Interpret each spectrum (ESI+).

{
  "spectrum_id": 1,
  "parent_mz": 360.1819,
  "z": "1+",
  "peak_list": [[105.034,22,"C7H5O+"],[106.037,9],[149.060,100,"C9H9O2+"],[150.063,62]]
}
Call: Best ion formula, uncertain: C20H26NO5+. Retention time: 5.0 min.

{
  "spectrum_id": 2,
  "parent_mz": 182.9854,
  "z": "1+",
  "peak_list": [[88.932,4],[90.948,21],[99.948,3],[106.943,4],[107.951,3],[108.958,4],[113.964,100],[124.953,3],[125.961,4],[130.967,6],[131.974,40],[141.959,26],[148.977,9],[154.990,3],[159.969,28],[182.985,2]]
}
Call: Likely iron adduct ion: FeC5H7N2O2+. Retention time: 5.0 min.

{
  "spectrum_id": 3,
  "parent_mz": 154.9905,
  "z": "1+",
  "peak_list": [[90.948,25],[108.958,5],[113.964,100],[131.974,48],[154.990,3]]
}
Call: Reads as inorganic or metal-containing ion. Retention time: 5.0 min.

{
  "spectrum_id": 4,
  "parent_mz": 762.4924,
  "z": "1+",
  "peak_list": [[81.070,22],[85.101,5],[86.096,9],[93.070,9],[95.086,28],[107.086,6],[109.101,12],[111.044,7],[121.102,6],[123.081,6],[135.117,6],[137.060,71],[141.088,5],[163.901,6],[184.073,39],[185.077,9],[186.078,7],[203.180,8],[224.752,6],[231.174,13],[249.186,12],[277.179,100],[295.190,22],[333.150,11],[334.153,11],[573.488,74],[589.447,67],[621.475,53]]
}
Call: Precursor loses C2H8NO4P to 621.475. By mass alone: 135.117 C10H15+, 121.102 C9H13+, 111.044 C6H7O2+, 109.101 C8H13+, 107.086 C8H11+, 95.086 C7H11+, 93.070 C7H9+, 86.096 C5H12N+, 85.101 C6H13+, 81.070 C6H9+. Retention time: 5.2 min.

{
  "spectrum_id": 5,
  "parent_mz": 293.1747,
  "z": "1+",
  "peak_list": [[91.915,3],[101.023,3,"C4H5O3+ (C13H20O lost)"],[181.050,5,"C9H9O4+ (C8H16 lost)"],[191.107,5,"C12H15O2+ (C5H10O2 lost)"],[209.118,13,"C12H17O3+ (C5H8O lost)"],[219.101,4,"C13H15O3+ (C4H10O lost)"],[237.113,42,"C13H17O4+ (C4H8 lost)"],[293.174,100,"precursor"]]
}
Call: Ion C17H25O4+, likely [M+H]+ of C17H24O4; structure open. This scan alone may not settle the call. Retention time: 5.3 min.

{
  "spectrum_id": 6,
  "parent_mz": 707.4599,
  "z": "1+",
  "peak_list": [[79.054,15,"C6H7+"],[81.070,26,"C6H9+"],[83.086,8,"C6H11+"],[91.054,11,"C7H7+"],[93.070,29,"C7H9+"],[95.086,26,"C7H11+"],[105.070,8,"C8H9+"],[107.086,18,"C8H11+"],[109.101,14,"C8H13+"],[113.000,4],[119.085,5,"C9H11+"],[121.101,15,"C9H13+"],[131.086,8,"C10H11+"],[133.101,9,"C10H13+"],[134.982,62,"CH5NaO4P+"],[135.117,16,"C10H15+"],[147.117,4],[149.133,7,"C11H17+"],[159.117,4],[169.026,9],[173.133,4],[184.073,9],[261.221,7,"C18H29O+"],[335.258,8,"C21H35O3+"],[573.492,14],[578.522,27],[595.472,100],[707.465,20,"precursor"]]
}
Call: Ion C38H69NaO8P+, likely [M+Na]+ of C38H69O8P; structure open. Likely class: Glycerophospholipids. Retention time: 5.3 min.
Possible structures for C38H69O8P [M+Na]+ (probability): CCC=CCC=CCC=CCCCCCCCC(=O)OC(COC(=O)CCCCCCCCCCCCCCC)COP(=O)(O)OC: 0.30; CCC=CCC=CCC=CCCCCCCCC(=O)OCC(COP(=O)(O)OC)OC(=O)CCCCCCCCCCCCCCC (in silico): 0.04; CCCCC=CCC=CCCCCCCCC(=O)OC(COC(=O)CCCCCCCC=CCCCCCCC)COP(=O)(O)OC: 0.03; not listed: 0.63

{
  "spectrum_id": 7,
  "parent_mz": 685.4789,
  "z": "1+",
  "peak_list": [[79.054,19,"C6H7+"],[81.070,30,"C6H9+"],[83.086,16,"C6H11+"],[85.101,7,"C6H13+"],[91.054,4,"C7H7+"],[93.070,18,"C7H9+"],[95.086,35,"C7H11+"],[97.101,6,"C7H13+"],[105.070,4,"C8H9+"],[107.085,14,"C8H11+"],[109.101,15,"C8H13+"],[113.000,7,"CH6O4P+"],[119.086,6,"C9H11+"],[121.101,16,"C9H13+"],[123.116,3],[131.086,5,"C10H11+"],[133.101,6,"C10H13+"],[135.117,18,"C10H15+"],[149.132,7,"C11H17+"],[161.134,5,"C12H17+"],[169.026,15,"C4H10O5P+"],[173.133,4,"C13H17+"],[239.238,3],[261.221,15,"C18H29O+"],[313.273,15,"C19H37O3+"],[317.247,12,"C21H33O2+"],[573.489,100,"C37H65O4+ (CH5O4P lost)"],[584.833,3]]
}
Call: Tentatively CCC=CCC=CCC=CCCCCCCCC(=O)OC(COC(=O)CCCCCCCCCCCCCCC)COP(=O)(O)OC or a related isomer (C38H69O8P, [M+H]+). Retention time: 5.3 min.
Possible structures for C38H69O8P [M+H]+ (probability): CCC=CCC=CCC=CCCCCCCCC(=O)OC(COC(=O)CCCCCCCCCCCCCCC)COP(=O)(O)OC: 0.56; CCC=CCC=CCC=CCCCCCCCC(=O)OCC(COP(=O)(O)OC)OC(=O)CCCCCCCCCCCCCCC (in silico): 0.05; not listed: 0.39

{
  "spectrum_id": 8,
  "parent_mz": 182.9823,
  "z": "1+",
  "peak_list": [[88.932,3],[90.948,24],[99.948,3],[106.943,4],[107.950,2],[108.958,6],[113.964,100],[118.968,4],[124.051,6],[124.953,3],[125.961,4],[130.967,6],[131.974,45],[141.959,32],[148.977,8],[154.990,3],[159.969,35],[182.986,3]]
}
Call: Reads as inorganic or metal-containing ion. Retention time: 5.4 min.

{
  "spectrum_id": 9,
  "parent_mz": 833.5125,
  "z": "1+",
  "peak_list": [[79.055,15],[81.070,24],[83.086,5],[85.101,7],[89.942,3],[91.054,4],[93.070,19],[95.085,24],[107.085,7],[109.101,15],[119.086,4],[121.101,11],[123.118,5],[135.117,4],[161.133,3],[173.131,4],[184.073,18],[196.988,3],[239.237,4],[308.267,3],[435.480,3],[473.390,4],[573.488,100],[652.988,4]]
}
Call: By mass alone: 121.101 C9H13+, 109.101 C8H13+, 107.085 C8H11+, 95.085 C7H11+, 93.070 C7H9+, 85.101 C6H13+, 83.086 C6H11+, 81.070 C6H9+, 79.055 C6H7+. Retention time: 5.4 min.

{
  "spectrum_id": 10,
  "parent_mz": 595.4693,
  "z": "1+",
  "peak_list": [[79.054,81,"C6H7+"],[81.070,65,"C6H9+"],[83.086,8,"C6H11+"],[91.054,39,"C7H7+"],[93.070,100,"C7H9+"],[95.086,64,"C7H11+"],[105.070,28,"C8H9+"],[107.086,41,"C8H11+"],[109.101,24,"C8H13+"],[117.070,7,"C9H9+"],[119.085,33,"C9H11+"],[121.101,64,"C9H13+"],[131.086,19,"C10H11+"],[133.101,26,"C10H13+"],[135.117,45,"C10H15+"],[145.101,22,"C11H13+"],[147.117,18,"C11H15+"],[149.132,17,"C11H17+"],[159.117,11,"C12H15+"],[161.133,6,"C12H17+"],[173.133,18,"C13H17+"],[187.148,6,"C14H19+"],[261.223,9],[317.248,11,"C21H33O2+"],[409.657,5],[447.348,6,"C28H47O4+ (C11H16 lost)"],[489.189,6],[595.474,94,"precursor"]]
}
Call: Best ion formula, uncertain: C39H63O4+. Retention time: 5.4 min.

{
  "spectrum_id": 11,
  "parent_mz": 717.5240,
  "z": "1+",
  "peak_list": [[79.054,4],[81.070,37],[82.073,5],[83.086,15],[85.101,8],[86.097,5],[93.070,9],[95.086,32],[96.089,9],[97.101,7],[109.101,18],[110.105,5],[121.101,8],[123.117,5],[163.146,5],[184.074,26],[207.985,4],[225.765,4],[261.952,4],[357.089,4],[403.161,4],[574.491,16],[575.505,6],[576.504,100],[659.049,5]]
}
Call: Best ion formula, uncertain: C39H75NO8P+. The selected precursor is its M+1 isotope peak. Retention time: 5.4 min.

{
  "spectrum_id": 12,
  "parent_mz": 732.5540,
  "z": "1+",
  "peak_list": [[79.054,3],[81.070,24,"C6H9+"],[83.086,7,"C6H11+"],[85.102,3],[86.097,4],[93.070,9,"C7H9+"],[95.086,29,"C7H11+"],[97.101,7,"C7H13+"],[105.070,2],[107.086,4],[109.101,13,"C8H13+"],[113.000,2],[121.101,3],[123.117,4],[125.000,2],[133.101,3],[134.982,3],[135.117,3],[137.133,4],[161.133,2],[169.026,10,"C4H10O5P+"],[184.074,59,"C5H15NO4P+"],[263.236,2],[575.505,19,"C37H67O4+ (C3H12NO4P lost)"],[603.534,100,"C39H71O4+ (CH8NO4P lost)"],[620.472,2]]
}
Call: Composition C40H79NO8P+; not identified further. This scan alone may not settle the call. Retention time: 5.4 min.

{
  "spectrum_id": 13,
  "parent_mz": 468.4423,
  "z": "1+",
  "peak_list": [[81.070,3],[84.081,4,"C5H10N+"],[85.065,5,"C5H9O+"],[89.060,16],[102.091,18,"C5H12NO+"],[133.086,11],[283.176,4],[294.151,3],[311.294,64,"C20H39O2+ (C9H19NO lost)"],[328.322,13,"C20H42NO2+ (C9H16O lost)"],[368.352,80,"C23H46NO2+ (C6H12O lost)"],[468.442,100,"precursor"]]
}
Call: Tentatively CCCCCCCCCCCCCCCCCC(=O)OCCN1C(C)(C)CC(O)CC1(C)C or a related isomer (C29H57NO3, [M+H]+). Likely class: Fatty Acyls. Retention time: 5.4 min.
Possible structures for C29H57NO3 [M+H]+ (probability): CCCCCCCCCCCCCCCCCC(=O)OCCN1C(C)(C)CC(O)CC1(C)C: 0.70; not listed: 0.30

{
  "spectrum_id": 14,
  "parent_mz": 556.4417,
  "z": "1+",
  "peak_list": [[85.101,19,"C6H13+"],[87.044,2],[89.060,100,"C4H9O2+"],[97.101,2],[107.070,3],[117.091,3],[131.070,10,"C6H11O3+"],[133.086,57,"C6H13O3+"],[177.112,19,"C8H17O4+"],[257.248,7,"C16H33O2+"],[371.229,3],[539.416,11,"C28H59O9+ (NH3 lost)"]]
}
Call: Tentatively Octaethylene glycol monododecyl ether, CCCCCCCCCCCCOCCOCCOCCOCCOCCOCCOCCOCCO or a related isomer (C28H58O9, [M+NH4]+). Retention time: 5.4 min.
Possible structures for C28H58O9 [M+NH4]+ (probability): Octaethylene glycol monododecyl ether, CCCCCCCCCCCCOCCOCCOCCOCCOCCOCCOCCOCCO: 0.58; not listed: 0.42

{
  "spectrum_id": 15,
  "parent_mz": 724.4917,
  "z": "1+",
  "peak_list": [[79.054,21,"C6H7+"],[81.070,23,"C6H9+"],[83.086,3],[91.054,11,"C7H7+"],[93.070,32,"C7H9+"],[95.086,23,"C7H11+"],[105.070,10,"C8H9+"],[107.086,19,"C8H11+"],[109.101,11,"C8H13+"],[113.000,5],[117.070,4],[119.086,10,"C9H11+"],[121.101,20,"C9H13+"],[123.117,3],[131.086,7,"C10H11+"],[133.101,10,"C10H13+"],[135.117,13,"C10H15+"],[145.101,6,"C11H13+"],[147.117,6,"C11H15+"],[149.132,6,"C11H17+"],[159.117,4,"C12H15+"],[161.133,5,"C12H17+"],[169.026,8],[173.133,4,"C13H17+"],[261.222,8,"C18H29O+"],[317.247,5,"C21H33O2+"],[335.258,5,"C21H35O3+"],[595.472,100]]
}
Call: Best ion formula, uncertain: C38H72NNaO8P+. Another ion of the same compound would help confirm this. Retention time: 5.5 min.

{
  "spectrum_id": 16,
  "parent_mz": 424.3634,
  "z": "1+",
  "peak_list": [[85.101,16,"C6H13+"],[87.044,2],[89.060,100],[97.101,3],[133.086,49],[151.097,3],[177.112,11],[195.123,3],[239.149,17,"C10H23O6+ (C12H27N lost)"],[257.248,3],[407.337,22,"C22H47O6+ (NH3 lost)"]]
}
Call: Likely Laureth-5, CCCCCCCCCCCCOCCOCCOCCOCCOCCO or a close isomer (C22H46O6, [M+NH4]+). Likely class: Organooxygen compounds. Retention time: 5.5 min.
Possible structures for C22H46O6 [M+NH4]+ (probability): Laureth-5, CCCCCCCCCCCCOCCOCCOCCOCCOCCO: 0.82; not listed: 0.18

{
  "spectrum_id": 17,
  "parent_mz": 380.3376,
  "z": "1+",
  "peak_list": [[85.101,13,"C6H13+"],[89.060,100],[91.914,3],[97.101,4,"C7H13+"],[107.070,4,"C4H11O3+"],[133.086,39],[151.097,5,"C6H15O4+"],[155.202,3],[167.923,2],[177.112,15],[195.123,45,"C8H19O5+ (C12H27N lost)"],[208.873,3],[363.311,34,"C20H43O5+ (NH3 lost)"]]
}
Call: Likely 3,6,9,12-Tetraoxatetracosan-1-ol, CCCCCCCCCCCCOCCOCCOCCOCCO or a close isomer (C20H42O5, [M+NH4]+). Retention time: 5.5 min.
Possible structures for C20H42O5 [M+NH4]+ (probability): 3,6,9,12-Tetraoxatetracosan-1-ol, CCCCCCCCCCCCOCCOCCOCCOCCO: 0.83; 2-[2-[2-[2-(3-methylundecoxy)ethoxy]ethoxy]ethoxy]ethanol, CCCCCCCCC(C)CCOCCOCCOCCOCCO: 0.06; not listed: 0.11

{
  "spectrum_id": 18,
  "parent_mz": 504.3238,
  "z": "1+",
  "peak_list": [[263.047,21,"C13H12O4P+"],[319.109,42,"C17H20O4P+ (C12H27N lost)"],[375.172,100,"C21H28O4P+ (C8H19N lost)"],[431.235,44,"C25H36O4P+ (C4H11N lost)"],[487.297,23,"C29H44O4P+ (NH3 lost)"]]
}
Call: [M+NH4]+ of C29H43O4P; best candidate, uncertain: CC(C)(C)c1cc2c(c(C(C)(C)C)c1)OP(=O)(O)Oc1c(cc(C(C)(C)C)cc1C(C)(C)C)C2. Retention time: 5.5 min.
Possible structures for C29H43O4P [M+NH4]+ (probability): CC(C)(C)c1cc2c(c(C(C)(C)C)c1)OP(=O)(O)Oc1c(cc(C(C)(C)C)cc1C(C)(C)C)C2: 0.63; not listed: 0.37

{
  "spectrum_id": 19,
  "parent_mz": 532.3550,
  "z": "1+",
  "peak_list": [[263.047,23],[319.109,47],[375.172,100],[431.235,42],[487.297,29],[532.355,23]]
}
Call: Precursor loses C2H7N to 487.297. Candidate ion formulas, none certain: C31H51NO4P+ (100% of fragment height). Retention time: 5.5 min.

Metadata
Sample origin: Cucumis melo
Acquired on: Q Exactive
Material: root
Treatment: Pseudomonas 1606 and 3610 together
Study: bacterized plants
